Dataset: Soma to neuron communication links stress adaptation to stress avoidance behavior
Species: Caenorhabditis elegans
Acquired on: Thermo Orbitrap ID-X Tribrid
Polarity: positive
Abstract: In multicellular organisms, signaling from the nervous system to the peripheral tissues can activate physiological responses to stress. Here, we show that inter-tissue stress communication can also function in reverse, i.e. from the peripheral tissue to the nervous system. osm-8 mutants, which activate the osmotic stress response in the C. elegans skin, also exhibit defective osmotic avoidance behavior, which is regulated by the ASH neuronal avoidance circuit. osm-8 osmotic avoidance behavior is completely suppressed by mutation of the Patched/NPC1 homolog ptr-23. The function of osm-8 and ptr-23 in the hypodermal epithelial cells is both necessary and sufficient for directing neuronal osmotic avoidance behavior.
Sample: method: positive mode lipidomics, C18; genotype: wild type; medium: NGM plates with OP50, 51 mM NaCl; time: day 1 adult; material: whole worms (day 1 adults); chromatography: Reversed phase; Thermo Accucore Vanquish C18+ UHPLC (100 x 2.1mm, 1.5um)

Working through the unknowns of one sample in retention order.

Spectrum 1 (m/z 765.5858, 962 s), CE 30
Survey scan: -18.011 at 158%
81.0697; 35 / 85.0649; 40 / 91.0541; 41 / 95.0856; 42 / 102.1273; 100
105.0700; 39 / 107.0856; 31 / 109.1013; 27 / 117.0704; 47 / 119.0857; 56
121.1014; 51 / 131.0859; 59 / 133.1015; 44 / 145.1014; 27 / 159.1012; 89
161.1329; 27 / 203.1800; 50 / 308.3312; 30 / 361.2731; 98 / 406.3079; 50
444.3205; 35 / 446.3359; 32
Best ion formula, uncertain: C48H78NO6+. Class: Glycerolipids. What was isolated is the M+1 isotope of that ion. Confidence 0.89.

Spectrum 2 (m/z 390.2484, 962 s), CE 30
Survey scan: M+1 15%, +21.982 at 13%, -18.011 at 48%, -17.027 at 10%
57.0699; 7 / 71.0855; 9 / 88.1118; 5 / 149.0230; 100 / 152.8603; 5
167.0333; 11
Low-mass fragments fit 88.1118 C5H14N+, 71.0855 C5H11+, 57.0699 C4H9+.

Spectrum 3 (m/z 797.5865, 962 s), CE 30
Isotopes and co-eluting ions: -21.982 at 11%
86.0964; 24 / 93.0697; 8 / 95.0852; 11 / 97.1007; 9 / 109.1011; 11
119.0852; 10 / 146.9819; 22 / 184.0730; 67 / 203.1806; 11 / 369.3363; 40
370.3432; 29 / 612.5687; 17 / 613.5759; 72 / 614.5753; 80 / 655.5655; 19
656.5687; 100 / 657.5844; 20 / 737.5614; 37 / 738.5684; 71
Ion formula C45H83NO8P+; adduct and structure open. Class: Glycerophospholipids. What was isolated is the M+1 isotope of that ion. Confidence 0.95.

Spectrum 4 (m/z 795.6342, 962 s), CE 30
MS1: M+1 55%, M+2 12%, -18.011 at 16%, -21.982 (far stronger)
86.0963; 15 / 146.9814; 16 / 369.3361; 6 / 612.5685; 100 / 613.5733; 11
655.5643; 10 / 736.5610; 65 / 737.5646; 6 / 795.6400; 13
Ion C44H89N2NaO6P+, likely [M+Na]+ of C44H89N2O6P; structure open. Class: Sphingolipids. Confidence 0.76.
Fragment ions: 795.6400: precursor; 736.5610: C41H80NNaO6P+ (loss of C3H9N); 146.9814: C2H5NaO4P+; 86.0963: C5H12N+

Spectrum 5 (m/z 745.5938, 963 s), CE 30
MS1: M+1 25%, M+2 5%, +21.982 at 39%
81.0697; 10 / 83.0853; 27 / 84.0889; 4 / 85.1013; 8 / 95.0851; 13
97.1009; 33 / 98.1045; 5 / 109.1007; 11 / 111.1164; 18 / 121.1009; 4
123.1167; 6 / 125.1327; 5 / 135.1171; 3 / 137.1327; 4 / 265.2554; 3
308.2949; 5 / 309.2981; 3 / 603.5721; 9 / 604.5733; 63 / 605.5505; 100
Ion formula C42H83NO7P+; adduct and structure open. Class: Glycerophospholipids. What was isolated is the M+1 isotope of that ion. Confidence 0.97.

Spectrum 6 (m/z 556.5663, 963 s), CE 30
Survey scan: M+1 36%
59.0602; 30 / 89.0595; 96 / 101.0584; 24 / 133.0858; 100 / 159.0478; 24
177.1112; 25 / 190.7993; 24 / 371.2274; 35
Best ion formula, uncertain: C35H74NO3+. This scan alone may not settle the call. Confidence 0.83.

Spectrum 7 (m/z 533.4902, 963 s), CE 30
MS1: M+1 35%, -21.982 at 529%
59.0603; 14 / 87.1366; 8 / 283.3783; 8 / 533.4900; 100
Best ion formula, uncertain: C33H66NaO3+. Another ion of the same compound would help confirm this.

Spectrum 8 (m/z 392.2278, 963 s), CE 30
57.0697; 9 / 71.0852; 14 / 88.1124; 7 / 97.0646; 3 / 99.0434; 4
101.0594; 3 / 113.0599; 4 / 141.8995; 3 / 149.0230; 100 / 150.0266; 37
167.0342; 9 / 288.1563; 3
Best ion formula, uncertain: C18H34NO8+. This spectrum alone may not be enough to confirm it. Confidence 0.61. The spectrum may be mixed.
Fragment ions: 167.0342: C8H7O4+; 149.0230: C8H5O3+; 71.0852: C5H11+; 57.0697: C4H9+

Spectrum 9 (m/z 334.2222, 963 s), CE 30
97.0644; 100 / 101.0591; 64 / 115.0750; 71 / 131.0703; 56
Best ion formula, uncertain: C16H32NO6+. Confidence 0.75. The spectrum may be mixed.
Fragment ions: 131.0703: C6H11O3+; 115.0750: C6H11O2+; 101.0591: C5H9O2+; 97.0644: C6H9O+

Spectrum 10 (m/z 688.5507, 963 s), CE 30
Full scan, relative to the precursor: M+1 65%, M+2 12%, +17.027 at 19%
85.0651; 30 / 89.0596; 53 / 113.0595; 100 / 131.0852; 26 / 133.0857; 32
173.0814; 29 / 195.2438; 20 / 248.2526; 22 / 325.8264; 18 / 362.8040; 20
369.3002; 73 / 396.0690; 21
Low-mass fragments fit 173.0814 C9H9N4+, 133.0857 C6H13O3+, 131.0852 C10H11+, 113.0595 C6H9O2+, 89.0596 C4H9O2+, 85.0651 C5H9O+. Possible markers: 133.0857 (polyethylene glycol unit), 89.0596 (polyethylene glycol unit).

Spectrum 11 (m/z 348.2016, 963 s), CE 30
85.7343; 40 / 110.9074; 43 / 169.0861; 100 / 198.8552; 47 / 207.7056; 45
Best ion formula, uncertain: C16H30NO7+. Much of the strong signal is not assigned to this ion. The spectrum may be mixed.

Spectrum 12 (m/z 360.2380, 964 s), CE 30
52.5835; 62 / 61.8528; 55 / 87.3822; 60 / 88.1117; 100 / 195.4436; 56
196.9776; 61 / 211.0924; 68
Best ion formula, uncertain: C18H34NO6+. This scan alone may not settle the call. Much of the strong signal is not assigned to this ion. The spectrum may be mixed.

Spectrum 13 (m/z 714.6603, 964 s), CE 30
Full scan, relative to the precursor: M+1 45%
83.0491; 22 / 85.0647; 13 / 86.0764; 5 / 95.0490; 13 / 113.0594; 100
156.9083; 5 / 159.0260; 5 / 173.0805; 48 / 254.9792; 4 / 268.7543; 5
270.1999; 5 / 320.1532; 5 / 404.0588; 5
Tentative formulas, best first: C43H88NO6+ (score 0.90, explains 62%). The first would be C43H84O6 as [M+NH4]+. If C43H88NO6+: fragments: 173.0805 C8H13O4+, 113.0594 C6H9O2+, 95.0490 C6H7O+, 85.0647 C5H9O+, 83.0491 C5H7O+.

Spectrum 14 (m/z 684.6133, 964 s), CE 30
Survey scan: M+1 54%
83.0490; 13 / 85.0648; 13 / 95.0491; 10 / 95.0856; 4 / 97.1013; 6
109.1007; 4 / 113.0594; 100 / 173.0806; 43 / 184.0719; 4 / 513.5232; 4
Best ion formula, uncertain: C41H82NO6+.
Fragment ions: 513.5232: C33H69O3+; 173.0806: C8H13O4+; 113.0594: C6H9O2+; 109.1007: C8H13+; 97.1013: C7H13+; 95.0856: C7H11+; 95.0491: C6H7O+; 85.0648: C5H9O+; 83.0490: C5H7O+

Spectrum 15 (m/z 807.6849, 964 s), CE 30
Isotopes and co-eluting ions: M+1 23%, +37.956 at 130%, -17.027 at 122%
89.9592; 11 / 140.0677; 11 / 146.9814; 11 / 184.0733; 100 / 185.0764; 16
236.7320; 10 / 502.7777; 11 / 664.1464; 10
Best ion formula, uncertain: C45H94N2O7P+. What was isolated is the M+2 isotope of that ion. Confidence 0.67.

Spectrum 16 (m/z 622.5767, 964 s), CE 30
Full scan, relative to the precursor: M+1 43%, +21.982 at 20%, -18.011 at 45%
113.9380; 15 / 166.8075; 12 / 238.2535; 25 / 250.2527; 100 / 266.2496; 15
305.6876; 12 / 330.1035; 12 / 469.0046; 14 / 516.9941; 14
Likely the lipid Cer 39:2;O3 (C39H75NO4, [M+H]+).

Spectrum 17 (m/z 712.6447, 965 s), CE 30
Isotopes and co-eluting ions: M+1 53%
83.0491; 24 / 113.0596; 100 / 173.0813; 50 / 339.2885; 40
Best ion formula, uncertain: C43H86NO6+.
Fragment ions: 339.2885: C21H39O3+; 173.0813: C8H13O4+; 113.0596: C6H9O2+; 83.0491: C5H7O+

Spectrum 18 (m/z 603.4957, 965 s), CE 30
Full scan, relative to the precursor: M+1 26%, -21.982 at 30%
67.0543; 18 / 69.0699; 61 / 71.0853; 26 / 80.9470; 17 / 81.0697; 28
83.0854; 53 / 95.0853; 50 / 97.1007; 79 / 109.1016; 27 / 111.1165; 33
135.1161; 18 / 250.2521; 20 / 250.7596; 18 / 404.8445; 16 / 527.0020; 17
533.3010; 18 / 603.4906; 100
Tentative formulas, best first: C36H68NaO5+ (score 0.25, explains 65%). Low-mass fragments fit 135.1161 C10H15+, 111.1165 C8H15+, 97.1007 C7H13+, 95.0853 C7H11+, 83.0854 C6H11+, 81.0697 C6H9+, 71.0853 C5H11+, 69.0699 C5H9+, 67.0543 C5H7+.

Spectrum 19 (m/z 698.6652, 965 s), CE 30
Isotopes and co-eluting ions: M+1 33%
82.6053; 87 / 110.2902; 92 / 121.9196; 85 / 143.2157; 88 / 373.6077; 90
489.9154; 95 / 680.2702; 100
Best ion formula, uncertain: C43H88NO5+. Much of the strong signal is not assigned to this ion.

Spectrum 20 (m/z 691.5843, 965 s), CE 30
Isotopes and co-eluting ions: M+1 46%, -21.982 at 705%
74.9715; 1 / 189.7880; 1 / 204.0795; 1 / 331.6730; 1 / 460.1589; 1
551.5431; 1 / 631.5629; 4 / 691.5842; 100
Ion C41H80NaO6+, likely [M+Na]+ of C41H80O6; structure open. Another ion of the same compound would help confirm this. Confidence 0.72.
Fragment ions: 691.5842: precursor; 631.5629: C39H76NaO4+ (loss of C2H4O2)

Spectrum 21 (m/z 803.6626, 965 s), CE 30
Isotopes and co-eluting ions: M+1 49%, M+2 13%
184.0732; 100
Best ion formula, uncertain: C45H92N2O7P+. Confidence 0.72.
Fragment ions: 184.0732: C5H15NO4P+

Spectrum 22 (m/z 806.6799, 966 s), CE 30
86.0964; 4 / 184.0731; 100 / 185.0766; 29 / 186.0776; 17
Tentatively the lipid SM 40:0;O3 (C45H93N2O7P, [M+H]+). What was isolated is the M+1 isotope of that ion. Confidence 0.60.
